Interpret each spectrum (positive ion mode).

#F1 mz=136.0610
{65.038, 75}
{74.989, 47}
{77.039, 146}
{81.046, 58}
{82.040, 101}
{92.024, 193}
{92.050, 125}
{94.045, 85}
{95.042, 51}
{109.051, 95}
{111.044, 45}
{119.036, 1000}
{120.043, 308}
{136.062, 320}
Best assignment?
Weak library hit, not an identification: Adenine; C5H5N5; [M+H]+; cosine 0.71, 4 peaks. Mass differences fit NH3 to 119.036. RT = 43 s

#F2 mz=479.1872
{84.046, 48}
{98.060, 30}
{126.054, 384} "C6H8NO2+"
{136.062, 63}
{138.054, 1000} "C7H8NO2+"
{139.057, 177}
{144.066, 190} "C6H10NO3+"
{168.064, 419} "C8H10NO3+"
{186.075, 278} "C8H12NO4+"
{204.086, 412} "C8H14NO5+"
{232.063, 63}
{254.994, 42}
What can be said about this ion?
Likely (NAG)(NAM)-None, CC(=O)NC1C(OC2C(CO)OC(O)C(NC(C)=O)C2OC(C)C(=O)O)OC(CO)C(O)C1O or a close isomer (C19H32N2O13, [M+H-H2O]+). Likely class: Organooxygen compounds. RT = 50 s.
Ranked candidates: (NAG)(NAM)-None, CC(=O)NC1C(OC2C(CO)OC(O)C(NC(C)=O)C2OC(C)C(=O)O)OC(CO)C(O)C1O as [M+H-H2O]+ 0.47; (NAG)(anNAM)-None, CC(=O)NC1C(OC2C3COC(O3)C(NC(C)=O)C2OC(C)C(=O)O)OC(CO)C(O)C1O as [M+H]+ 0.07; beta-MurNAc-(1->4)-GlcpNAc, CC(=O)NC1C(O)OC(CO)C(OC2OC(CO)C(O)C(OC(C)C(=O)O)C2NC(C)=O)C1O as [M+H-H2O]+ 0.07; CC(=O)NC1C(OC(=O)C(C)OC2C(O)C(CO)OC(O)C2NC(C)=O)OC(CO)C(O)C1O as [M+H-H2O]+ 0.03; not listed 0.36

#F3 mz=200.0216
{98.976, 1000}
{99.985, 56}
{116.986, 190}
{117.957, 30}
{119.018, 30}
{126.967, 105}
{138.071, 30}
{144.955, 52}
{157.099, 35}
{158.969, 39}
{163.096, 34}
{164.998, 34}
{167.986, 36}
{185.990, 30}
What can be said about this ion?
Likely inorganic or metal-containing ion. RT = 58 s

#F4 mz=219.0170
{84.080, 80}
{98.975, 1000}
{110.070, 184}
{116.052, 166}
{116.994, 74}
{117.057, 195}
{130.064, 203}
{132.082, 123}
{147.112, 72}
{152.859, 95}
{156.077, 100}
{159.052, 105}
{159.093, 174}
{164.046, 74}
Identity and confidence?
Likely inorganic or metal-containing ion. This scan alone may not settle the call. RT = 135 s

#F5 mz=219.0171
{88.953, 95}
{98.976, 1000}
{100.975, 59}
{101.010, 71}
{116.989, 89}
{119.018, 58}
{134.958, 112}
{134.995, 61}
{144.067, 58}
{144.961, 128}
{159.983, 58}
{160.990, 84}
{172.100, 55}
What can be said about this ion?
Likely inorganic or metal-containing ion. This scan alone may not settle the call. RT = 88 s

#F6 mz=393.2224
{70.067, 138}
{86.097, 616} "C5H12N+"
{114.091, 303} "C6H12NO+"
{128.106, 1000} "C7H14NO+"
{146.062, 128}
{160.097, 137} "C7H14NO3+"
{164.105, 125} "C10H14NO+"
{209.070, 241} "C13H9N2O+"
{227.174, 160} "C12H23N2O2+"
{230.138, 202} "C11H20NO4+"
{273.180, 425} "C13H25N2O4+"
{274.183, 194}
{309.181, 217} "C16H25N2O4+"
{310.184, 158} "C13H28NO7+"
Annotation?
Ion formula probably C17H33N2O8+. RT = 176 s

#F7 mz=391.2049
{70.066, 154}
{86.096, 93} "C5H12N+"
{116.070, 258} "C5H10NO2+"
{120.080, 130} "C8H10N+"
{128.106, 1000} "C7H14NO+"
{129.108, 90}
{159.090, 61} "C10H11N2+"
{208.109, 70}
{215.081, 111} "C12H11N2O2+"
{229.153, 86} "C11H21N2O3+"
{230.137, 304} "C11H20NO4+"
{245.113, 279} "C10H17N2O5+"
{271.164, 238} "C13H23N2O4+"
{290.124, 78} "C12H20NO7+"
What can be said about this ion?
Ion C17H31N2O8+, likely [M+H]+ of C17H30N2O8; structure open. Likely class: Carboxylic acids and derivatives. This scan alone may not settle the call. RT = 138 s

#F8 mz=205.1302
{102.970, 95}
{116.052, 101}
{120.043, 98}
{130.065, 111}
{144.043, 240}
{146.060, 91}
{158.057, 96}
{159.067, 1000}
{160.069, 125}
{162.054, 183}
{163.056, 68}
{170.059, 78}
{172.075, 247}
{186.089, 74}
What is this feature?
Not annotated. RT = 211 s

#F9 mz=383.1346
{195.091, 152} "C13H11N2+"
{198.079, 379}
{211.086, 1000} "C13H11N2O+"
{212.091, 126}
{213.100, 136} "C13H13N2O+"
{223.085, 269} "C14H11N2O+"
{238.098, 105} "C14H12N3O+"
{255.122, 93}
{264.078, 201}
{319.117, 622} "C18H15N4O2+"
{320.123, 169}
{365.125, 435} "C19H17N4O4+"
{366.128, 217}
{383.135, 270} "C19H19N4O5+ precursor"
Which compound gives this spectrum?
Ion formula probably C19H19N4O5+. RT = 216 s

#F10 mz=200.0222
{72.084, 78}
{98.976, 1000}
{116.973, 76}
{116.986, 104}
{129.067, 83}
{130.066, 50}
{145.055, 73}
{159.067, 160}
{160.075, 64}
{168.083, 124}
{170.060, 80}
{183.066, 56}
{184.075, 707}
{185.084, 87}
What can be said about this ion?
Reads as calcium adduct ion (CaC6H10NO4+). RT = 201 s

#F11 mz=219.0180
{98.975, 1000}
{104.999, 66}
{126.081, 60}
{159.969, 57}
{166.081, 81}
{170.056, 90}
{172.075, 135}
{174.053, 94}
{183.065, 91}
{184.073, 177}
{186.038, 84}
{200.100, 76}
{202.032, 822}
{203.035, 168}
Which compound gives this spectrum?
Likely inorganic or metal-containing ion. This scan alone may not settle the call. RT = 214 s

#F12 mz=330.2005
{56.052, 100}
{70.066, 703} "C4H8N+"
{82.067, 67}
{86.097, 105} "C5H12N+"
{102.058, 69}
{136.081, 109}
{164.989, 73}
{183.147, 128} "C10H19N2O+"
{200.056, 72}
{217.117, 1000} "C9H17N2O4+"
{229.155, 90} "C11H21N2O3+"
{231.080, 70}
{241.129, 70}
{289.088, 65}
Identity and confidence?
Tentatively Thr-Pro-Ile, CCC(C)C(NC(=O)C1CCCN1C(=O)C(N)C(C)O)C(=O)O or a related isomer (C15H27N3O5, [M+H]+). Likely class: Carboxylic acids and derivatives. RT = 113 s.
Ranked candidates for C15H27N3O5 [M+H]+: Ile-Pro-Thr, CCC(C)C(N)C(=O)N1CCCC1C(=O)NC(C(=O)O)C(C)O 0.20; Leu-Pro-Thr, CC(C)CC(N)C(=O)N1CCCC1C(=O)NC(C(=O)O)C(C)O 0.09; Thr-Pro-Ile, CCC(C)C(NC(=O)C1CCCN1C(=O)C(N)C(C)O)C(=O)O 0.06; CCC(C)C(N)C(=O)N1CCCC1C(=O)NC(CCO)C(=O)O (in silico) 0.04; not listed 0.61

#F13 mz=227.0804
{127.958, 63}
{134.024, 69} "C7H4NO2+"
{145.006, 183}
{156.075, 116}
{163.021, 91}
{183.057, 73}
{183.091, 90} "C12H11N2+"
{184.062, 523}
{197.072, 83}
{198.072, 64}
{199.086, 109} "C12H11N2O+"
{212.058, 766}
{213.059, 61}
{227.080, 1000} "C13H11N2O2+ precursor"
Annotation?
Ion C13H11N2O2+, likely [M+H]+ of C13H10N2O2; structure open. This scan alone may not settle the call. RT = 176 s.
Ranked candidates for C13H10N2O2 [M+H]+: C[n+]1c2cc(O)ccc2nc2c([O-])cccc21 (in silico) 0.11; not listed 0.89

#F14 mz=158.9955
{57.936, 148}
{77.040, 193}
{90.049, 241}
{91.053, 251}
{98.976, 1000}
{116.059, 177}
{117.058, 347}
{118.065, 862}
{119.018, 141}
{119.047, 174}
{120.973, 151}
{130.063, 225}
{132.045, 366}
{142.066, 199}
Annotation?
Reads as iron adduct ion (FeC2H7N4O+). This scan alone may not settle the call. RT = 129 s

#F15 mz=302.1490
{70.066, 51} "C4H8N+"
{98.975, 73}
{114.055, 84} "C5H8NO2+"
{116.070, 165} "C5H10NO2+"
{125.070, 42} "C6H9N2O+"
{130.066, 128} "C9H8N+"
{132.080, 291} "C9H10N+"
{136.080, 57}
{142.064, 83} "C10H8N+"
{159.091, 1000} "C10H11N2+"
{160.094, 118}
{170.061, 217}
{233.129, 53} "C13H17N2O2+"
{285.122, 56} "C16H17N2O3+"
Annotation?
Likely trp-pro, NC(Cc1c[nH]c2ccccc12)C(=O)N1CCCC1C(=O)O or a close isomer (C16H19N3O3, [M+H]+). Likely class: Carboxylic acids and derivatives. RT = 157 s.
Ranked candidates for C16H19N3O3 [M+H]+: trp-pro, NC(Cc1c[nH]c2ccccc12)C(=O)N1CCCC1C(=O)O 0.81; not listed 0.19

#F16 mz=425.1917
{105.070, 45} "C8H9+"
{116.070, 315} "C5H10NO2+"
{120.080, 186} "C8H10N+"
{128.106, 68} "C7H14NO+"
{132.080, 47} "C9H10N+"
{134.096, 85} "C9H12N+"
{144.080, 65} "C10H10N+"
{162.090, 1000} "C10H12NO+"
{163.093, 119}
{263.137, 83} "C14H19N2O3+"
{264.123, 107} "C14H18NO4+"
{305.149, 207} "C16H21N2O4+"
{341.149, 68} "C19H21N2O4+"
{389.171, 52} "C20H25N2O6+"
Best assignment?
Ion formula probably C20H29N2O8+. This scan alone may not settle the call. RT = 175 s.
Ranked candidates for C20H28N2O8 [M+H]+: O=C(O)C(Cc1ccccc1)NC(=O)C1CCCN1CC1(O)OC(CO)C(O)C1O (in silico) 0.06; O=C(O)C(Cc1ccccc1)NC(=O)C1CCCN1CC(=O)C(O)C(O)C(O)CO (in silico) 0.04; not listed 0.90

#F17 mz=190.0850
{77.045, 37}
{116.049, 117} "C8H6N+"
{120.043, 71} "C7H6NO+"
{144.045, 240}
{145.052, 161}
{154.072, 51}
{156.052, 39}
{161.053, 57}
{162.054, 97} "C9H8NO2+"
{163.059, 37}
{172.074, 1000} "C11H10NO+"
{173.080, 216}
{174.056, 64}
{190.087, 148} "C11H12NO2+ precursor"
Annotation?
Ion C11H12NO2+, likely [M+H]+ of C11H11NO2; structure open. This scan alone may not settle the call. RT = 185 s

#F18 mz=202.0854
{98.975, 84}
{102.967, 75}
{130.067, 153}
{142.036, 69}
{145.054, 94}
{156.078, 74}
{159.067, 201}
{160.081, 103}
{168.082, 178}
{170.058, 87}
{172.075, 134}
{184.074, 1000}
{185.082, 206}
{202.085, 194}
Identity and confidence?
Tentative formulas, best first: C12H12NO2+, score 0.97. Under C12H12NO2+: peaks explained: 184.074 C12H10NO+, 172.075 C11H10NO+, 170.058 C11H8NO+. Mass differences fit H2O to 184.074, CH2O to 172.075. RT = 202 s

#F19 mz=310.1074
{70.066, 77} "C4H8N+"
{104.053, 55}
{120.082, 60}
{132.959, 44}
{182.059, 93} "C12H8NO+"
{210.054, 183} "C13H8NO2+"
{210.091, 198} "C14H12NO+"
{211.063, 38}
{211.088, 53}
{238.086, 1000} "C15H12NO2+"
{239.088, 108}
{282.076, 511} "C16H12NO4+"
{283.077, 97}
{310.106, 746} "C18H16NO4+ precursor"
What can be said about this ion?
Ion formula probably C18H16NO4+. RT = 160 s

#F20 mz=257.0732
{98.976, 37}
{132.959, 55}
{142.954, 79}
{155.973, 58}
{168.065, 35}
{196.062, 120}
{209.070, 1000} "C13H9N2O+"
{210.073, 110}
{227.027, 37}
{241.043, 240} "C13H9N2OS+"
{242.050, 146}
{257.074, 255} "C14H13N2OS+ precursor"
Which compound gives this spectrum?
Ion C14H13N2OS+, likely [M+H]+ of C14H12N2OS; structure open. This scan alone may not settle the call. RT = 199 s

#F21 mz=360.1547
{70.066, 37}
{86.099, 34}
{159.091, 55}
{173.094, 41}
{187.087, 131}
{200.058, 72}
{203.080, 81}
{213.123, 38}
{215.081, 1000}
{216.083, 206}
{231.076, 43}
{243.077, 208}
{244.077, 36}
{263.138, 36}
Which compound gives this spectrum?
Tentative formulas, best first: C14H28NNaO6P+, score 0.14; C15H26N3O5S+, score 0.12. Small ions: 159.091 C10H11N2+. RT = 158 s

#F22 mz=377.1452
{116.071, 52} "C5H10NO2+"
{120.082, 49}
{149.079, 41} "C6H13O4+"
{154.054, 60}
{172.086, 217} "C10H10N3+"
{198.094, 46}
{200.075, 68}
{214.089, 45}
{215.080, 71} "C12H11N2O2+"
{216.082, 78} "C16H10N+"
{243.087, 1000}
{244.090, 148}
{319.188, 43}
{377.144, 376} "C17H21N4O6+ precursor"
Which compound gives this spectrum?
Likely Riboflavin, Cc1cc2nc3c(=O)[nH]c(=O)nc-3n(CC(O)C(O)C(O)CO)c2cc1C (C17H20N4O6, [M+H]+). Likely class: Pteridines and derivatives. RT = 163 s.
Ranked candidates for C17H20N4O6 [M+H]+: Riboflavin, Cc1cc2nc3c(=O)[nH]c(=O)nc-3n(CC(O)C(O)C(O)CO)c2cc1C 0.77; Cc1cc2nc(-c3nnco3)c(=O)n(CC(O)C(O)C(O)CO)c2cc1C 0.06; Cc1cc2nc3[nH]c(=O)n(CC(O)C(O)C(O)CO)c(=O)c3nc2cc1C 0.05; Cc1cccc2c1nc1c(=O)n(C)c(=O)nc-1n2CC(O)C(O)C(O)CO 0.03; not listed 0.09

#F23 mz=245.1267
{70.067, 136}
{91.053, 109} "C7H7+"
{98.060, 127} "C5H8NO+"
{102.968, 96}
{103.054, 83} "C8H7+"
{120.081, 995} "C8H10N+"
{131.050, 76} "C9H7O+"
{145.009, 300}
{153.064, 79}
{154.073, 1000}
{163.020, 102}
{172.112, 154} "C12H14N+"
{200.100, 77}
{245.128, 191} "C14H17N2O2+ precursor"
Best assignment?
Tentatively cyclo(L-Phe-D-Pro), O=C1NC(Cc2ccccc2)C(=O)N2CCCC12 or a related isomer (C14H16N2O2, [M+H]+). Likely class: Carboxylic acids and derivatives. RT = 186 s.
Ranked candidates for C14H16N2O2 [M+H]+: cyclo(L-Phe-D-Pro), O=C1NC(Cc2ccccc2)C(=O)N2CCCC12 0.58; not listed 0.42

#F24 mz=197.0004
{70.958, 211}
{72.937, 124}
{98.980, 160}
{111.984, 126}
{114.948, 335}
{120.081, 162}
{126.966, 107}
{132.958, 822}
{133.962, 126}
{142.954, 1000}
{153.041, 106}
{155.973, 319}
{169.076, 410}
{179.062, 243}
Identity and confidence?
Likely inorganic or metal-containing ion. RT = 106 s

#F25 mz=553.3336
{70.066, 161} "C4H8N+"
{116.068, 91}
{147.076, 203} "C5H11N2O3+"
{162.090, 102}
{183.148, 176} "C10H19N2O+"
{199.105, 91}
{211.143, 280} "C11H19N2O2+"
{227.102, 130}
{229.155, 130} "C11H21N2O3+"
{244.128, 1000} "C10H18N3O4+"
{245.111, 81}
{325.186, 83} "C15H25N4O4+"
{415.203, 73}
{553.338, 276} "C26H45N6O7+ precursor"
Identity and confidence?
Ion C26H45N6O7+, likely [M+H]+ of C26H44N6O7; structure open. This scan alone may not settle the call. RT = 155 s.
Ranked candidates for C26H44N6O7 [M+H]+: CC(C)CC(N)C(=O)N1CCCC1C(=O)NC(C(=O)N1CCCC1C(=O)NC(CCC(N)=O)C(=O)O)C(C)C 0.28; not listed 0.72

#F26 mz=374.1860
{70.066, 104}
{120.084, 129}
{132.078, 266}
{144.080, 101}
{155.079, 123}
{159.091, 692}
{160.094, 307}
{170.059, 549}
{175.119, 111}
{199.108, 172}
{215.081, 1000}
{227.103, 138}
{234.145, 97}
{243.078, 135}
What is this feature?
Small ions: 144.080 C10H10N+, 70.066 C4H8N+. RT = 139 s

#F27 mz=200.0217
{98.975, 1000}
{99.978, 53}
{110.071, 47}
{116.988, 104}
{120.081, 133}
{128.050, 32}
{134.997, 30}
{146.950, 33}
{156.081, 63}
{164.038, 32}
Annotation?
Likely inorganic or metal-containing ion. RT = 120 s

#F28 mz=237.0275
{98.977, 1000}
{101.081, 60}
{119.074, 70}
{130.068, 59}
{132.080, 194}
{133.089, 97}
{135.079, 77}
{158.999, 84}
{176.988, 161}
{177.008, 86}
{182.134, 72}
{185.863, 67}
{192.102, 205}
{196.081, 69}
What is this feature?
Likely inorganic or metal-containing ion. This scan alone may not settle the call. RT = 83 s

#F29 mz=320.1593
{70.066, 848} "C4H8N+"
{98.976, 158}
{120.081, 827} "C8H10N+"
{121.086, 91}
{126.053, 148} "C6H8NO2+"
{132.976, 80}
{143.028, 93}
{154.082, 87} "C3H12N3O4+"
{157.984, 85}
{158.058, 171} "C10H8NO+"
{173.091, 1000} "C7H13N2O3+"
{174.093, 165}
{236.024, 81}
{263.139, 215} "C14H19N2O3+"
Best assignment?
Ion formula probably C16H22N3O4+. RT = 146 s.
Ranked candidates for C16H21N3O4 [M+H]+: Phe-Pro-Gly, NC(Cc1ccccc1)C(=O)N1CCCC1C(=O)NCC(=O)O 0.30; not listed 0.70

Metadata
Sample origin: Pseudomonas aeruginosa
Mass spectrometer: impact
Study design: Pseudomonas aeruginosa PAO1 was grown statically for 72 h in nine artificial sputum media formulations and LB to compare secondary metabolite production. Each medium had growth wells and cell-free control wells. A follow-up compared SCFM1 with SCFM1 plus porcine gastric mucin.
Time: 72 h
Strain: PAO1
Setting: static 24-well plate, 37 C
Porcine gastric mucin % w/v: 0.5
Medium: SCFM3 artificial sputum medium
Data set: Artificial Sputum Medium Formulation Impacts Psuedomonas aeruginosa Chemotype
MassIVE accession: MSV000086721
